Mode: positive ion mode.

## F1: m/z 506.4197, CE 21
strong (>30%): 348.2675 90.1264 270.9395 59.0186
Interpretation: Ion formula probably C31H56NO4+. A better scan would help confirm this. Some main peaks are unassigned, so the spectrum may be mixed. The spectrum may be mixed. Elutes at 16.9 min.

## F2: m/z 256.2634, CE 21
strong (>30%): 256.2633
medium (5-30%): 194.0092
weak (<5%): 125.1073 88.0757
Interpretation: Composition C16H34NO+; not identified further. May be an in-source fragment. The spectrum may be mixed. Elutes at 17.0 min.

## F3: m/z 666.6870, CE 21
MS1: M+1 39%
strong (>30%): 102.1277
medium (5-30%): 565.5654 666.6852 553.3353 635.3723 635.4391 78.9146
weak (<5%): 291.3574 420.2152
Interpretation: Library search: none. Candidate ion formulas, none certain: C42H88N3O2+, score 0.49. Elutes at 17.0 min.

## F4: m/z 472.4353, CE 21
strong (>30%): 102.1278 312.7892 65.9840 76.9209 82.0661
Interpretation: Ion formula probably C28H58NO4+. A better scan would help confirm this. Elutes at 17.0 min.

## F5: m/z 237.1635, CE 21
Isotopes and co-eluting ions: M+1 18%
strong (>30%): 237.1636 [C18H21+ precursor] 131.0854 [C10H11+ (loss of C8H10)]
weak (<5%): 76.0842 99.1050 87.9086 133.1230
Interpretation: Composition C18H21+; not identified further. A better scan would help confirm this. Estimated probability 0.97. Elutes at 17.0 min.
Candidates, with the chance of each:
- 1,1-bis(3,5-dimethylphenyl)ethanol, Cc1cc(C)cc(C(C)(O)c2cc(C)cc(C)c2)c1 as [M+H-H2O]+ 0.07
- 4-[1-(3,4-dimethylphenyl)ethenyl]-1,2-dimethylbenzene, C=C(c1ccc(C)c(C)c1)c1ccc(C)c(C)c1 as [M+H]+ 0.04
- 1-[1-(3,5-dimethylphenyl)ethenyl]-3,5-dimethylbenzene, C=C(c1cc(C)cc(C)c1)c1cc(C)cc(C)c1 as [M+H]+ 0.04
- 1,1-bis(2,5-dimethylphenyl)ethanol, Cc1ccc(C)c(C(C)(O)c2cc(C)ccc2C)c1 as [M+H-H2O]+ 0.03
- other 0.82

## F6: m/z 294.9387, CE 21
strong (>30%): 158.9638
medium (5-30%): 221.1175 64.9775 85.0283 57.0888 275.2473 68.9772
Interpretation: Probably not a sample metabolite as such: salt cluster ion, C4O4F6Na3+. A better scan would help confirm this. Estimated probability 0.93. Elutes at 17.0 min.

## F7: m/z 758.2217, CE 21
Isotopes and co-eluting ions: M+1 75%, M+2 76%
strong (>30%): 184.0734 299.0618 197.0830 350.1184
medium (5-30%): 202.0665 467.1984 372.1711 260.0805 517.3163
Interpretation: Reads as siloxane background ion. A better scan would help confirm this. Estimated probability 0.93. Elutes at 17.0 min.

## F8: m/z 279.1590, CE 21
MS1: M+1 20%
strong (>30%): 149.0233 [C8H5O3+ (loss of C8H18O)] 167.0339 [C8H7O4+ (loss of C8H16)]
medium (5-30%): 71.0855 [C5H11+] 57.0699 [C4H9+] 279.1587 [C16H23O4+ precursor]
Interpretation: Tentatively MEHP, CCCCC(CC)COC(=O)c1ccccc1C(=O)O (C16H22O4, [M+H]+). Estimated probability 0.67. Elutes at 17.0 min.
Candidates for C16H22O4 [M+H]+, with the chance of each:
- MEHP, CCCCC(CC)COC(=O)c1ccccc1C(=O)O 0.67
- Octyl hydrogen phthalate, CCCCCCCCOC(=O)c1ccccc1C(=O)O 0.04
- other 0.29

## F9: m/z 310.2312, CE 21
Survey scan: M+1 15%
strong (>30%): 310.2311 [C17H32N3S+ precursor] 207.1855 [C13H23N2+ (loss of C4H9NS)]
medium (5-30%): 125.1073 [C7H13N2+ (loss of C10H19NS)]
Interpretation: Tentatively N,N'-dicyclohexylthiomorpholine-4-carboximidamide, C1CCC(N=C(NC2CCCCC2)N2CCSCC2)CC1 (C17H31N3S, [M+H]+). Estimated probability 0.57. Elutes at 17.0 min.
Candidates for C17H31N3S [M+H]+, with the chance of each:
- N,N'-dicyclohexylthiomorpholine-4-carboximidamide, C1CCC(N=C(NC2CCCCC2)N2CCSCC2)CC1 0.57
- other 0.43

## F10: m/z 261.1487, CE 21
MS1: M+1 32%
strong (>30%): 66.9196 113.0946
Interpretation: Composition C16H21O3+; not identified further. This ion alone may not settle the call. Elutes at 17.0 min.

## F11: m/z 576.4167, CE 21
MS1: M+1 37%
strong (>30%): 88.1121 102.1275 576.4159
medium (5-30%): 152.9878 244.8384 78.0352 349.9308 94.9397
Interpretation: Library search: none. Formula: undetermined. Elutes at 17.0 min.

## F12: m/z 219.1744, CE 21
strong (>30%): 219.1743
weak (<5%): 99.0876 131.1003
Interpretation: Ion formula probably C15H23O+. A better scan would help confirm this. Elutes at 17.0 min.

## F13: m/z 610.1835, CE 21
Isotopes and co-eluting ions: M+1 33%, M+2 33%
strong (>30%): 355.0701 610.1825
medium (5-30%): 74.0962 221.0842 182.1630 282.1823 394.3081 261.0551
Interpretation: Reads as siloxane background ion. A better scan would help confirm this. Estimated probability 0.93. Elutes at 17.0 min.

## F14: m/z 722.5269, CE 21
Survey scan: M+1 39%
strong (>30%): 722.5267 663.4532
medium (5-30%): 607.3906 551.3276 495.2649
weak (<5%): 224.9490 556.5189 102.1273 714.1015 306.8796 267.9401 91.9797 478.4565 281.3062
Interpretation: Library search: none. Formula: undetermined. Precursor loses C3H9N to 663.4532. Elutes at 17.0 min.

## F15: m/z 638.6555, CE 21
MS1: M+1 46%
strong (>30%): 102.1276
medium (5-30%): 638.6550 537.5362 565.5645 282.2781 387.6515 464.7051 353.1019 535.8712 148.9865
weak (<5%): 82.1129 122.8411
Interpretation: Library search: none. Candidate ion formulas, none certain: C40H84N3O2+, score 0.17. Elutes at 17.0 min.

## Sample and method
Organism: Homo sapiens; human cytomegalovirus
Mass spectrometer: Thermo Orbitrap Exploris 240
Strain: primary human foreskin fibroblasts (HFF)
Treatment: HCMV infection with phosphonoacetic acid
Material: cultured primary fibroblast cells
Dose: 100 ug/mL
Time: 72 hours post infection
Method: positive mode, reversed phase C18
Study: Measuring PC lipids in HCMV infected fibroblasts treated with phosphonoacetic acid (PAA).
